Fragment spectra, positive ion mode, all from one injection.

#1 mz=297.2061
209.117 (100, C12H17O3+), 265.180 (93, C16H25O3+), 297.208 (32, precursor), 167.107 (5, C10H15O2+), 223.170 (3), 95.086 (3), 153.055 (2), 81.070 (2), 107.086 (2)
Annotation?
C17H29O4+; most likely C17H28O4 as [M+H]+. No structure assigned. (p = 0.73). Elutes at 10.4 min.

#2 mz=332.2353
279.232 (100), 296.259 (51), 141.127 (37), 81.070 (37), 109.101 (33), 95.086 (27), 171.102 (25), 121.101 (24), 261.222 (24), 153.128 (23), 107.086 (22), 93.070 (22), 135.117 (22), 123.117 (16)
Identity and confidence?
Neutral losses: HCl to 296.259. Fragments with one fitting formula: 153.128 C10H17O+, 141.127 C9H17O+, 135.117 C10H15+, 123.117 C9H15+, 121.101 C9H13+, 109.101 C8H13+, 107.086 C8H11+, 95.086 C7H11+, 93.070 C7H9+, 81.070 C6H9+. Elutes at 10.4 min.

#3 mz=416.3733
132.102 (100, C6H14NO2+), 416.374 (74, precursor), 311.295 (72, C20H39O2+), 335.222 (31), 367.249 (13), 114.091 (13, C6H12NO+), 277.180 (10), 88.076 (8, C4H10NO+), 149.096 (8, C10H13O+), 135.081 (6, C9H11O+), 95.086 (5, C7H11+), 317.211 (5), 303.196 (4), 155.107 (4, C9H15O2+)
Which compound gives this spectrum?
Tentative composition C24H50NO4+. (p = 0.56). Elutes at 10.3 min.

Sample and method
Source given for the study: Ocean Environmental Samples
Instrument: Q Exactive
Study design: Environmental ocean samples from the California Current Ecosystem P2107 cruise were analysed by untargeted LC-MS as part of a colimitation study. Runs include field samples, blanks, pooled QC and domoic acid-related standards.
Run details: method: Q Exactive
Study: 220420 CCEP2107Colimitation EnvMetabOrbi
